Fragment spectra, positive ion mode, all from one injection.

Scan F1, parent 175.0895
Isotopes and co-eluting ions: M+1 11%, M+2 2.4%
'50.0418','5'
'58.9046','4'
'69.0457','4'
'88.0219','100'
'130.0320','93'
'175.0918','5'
Precursor loses C2H7N to 130.0320. Likely formula C7H14N2OS ([M+H]+, ion C7H15N2OS+). A better scan would help confirm this. (p = 0.71). RT = 76 s CE 35.
Ranked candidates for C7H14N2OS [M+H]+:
- N,N-dimethylmorpholine-4-carbothioamide, CN(C)C(=S)N1CCOCC1 0.27
- 1,1,3-trimethyl-3-(2-oxopropyl)thiourea, CC(=O)CN(C)C(=S)N(C)C 0.04
- something else 0.69

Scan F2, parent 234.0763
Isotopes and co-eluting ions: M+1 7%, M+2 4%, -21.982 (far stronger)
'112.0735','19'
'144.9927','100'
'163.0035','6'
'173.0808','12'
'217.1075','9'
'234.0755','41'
Tentatively C[N+](C)(CCO)CCCS(=O)(=O)[O-] (C7H17NO4S, [M+Na]+). Class: Organic sulfonic acids and derivatives. (p = 0.59). RT = 79 s CE 35.
Ranked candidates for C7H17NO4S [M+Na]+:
- C[N+](C)(CCO)CCCS(=O)(=O)[O-] 0.59
- something else 0.41

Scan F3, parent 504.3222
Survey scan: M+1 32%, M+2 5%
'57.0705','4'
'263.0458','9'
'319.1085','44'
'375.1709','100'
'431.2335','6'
Fragment formulas: 375.1709 C21H28O4P+, 319.1085 C17H20O4P+. Tentatively CC(C)(C)c1cc2c(c(C(C)(C)C)c1)OP(=O)(O)Oc1c(cc(C(C)(C)C)cc1C(C)(C)C)C2 (C29H43O4P, [M+NH4]+). (p = 0.62). RT = 80 s CE 35.
Ranked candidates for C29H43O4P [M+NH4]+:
- CC(C)(C)c1cc2c(c(C(C)(C)C)c1)OP(=O)(O)Oc1c(cc(C(C)(C)C)cc1C(C)(C)C)C2 0.62
- something else 0.38

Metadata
Organism: Mus musculus
MS platform: Thermo Q Exactive Orbitrap
Preparation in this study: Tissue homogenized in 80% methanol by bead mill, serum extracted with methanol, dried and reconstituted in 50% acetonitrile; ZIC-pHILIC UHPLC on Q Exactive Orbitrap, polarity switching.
This injection: material: fetal brain; treatment: 13C-glucose infusion of dam for 3 hours; time: embryonic day 15; genotype: wild type dam; health: normal pregnancy (euglycemic)
Title: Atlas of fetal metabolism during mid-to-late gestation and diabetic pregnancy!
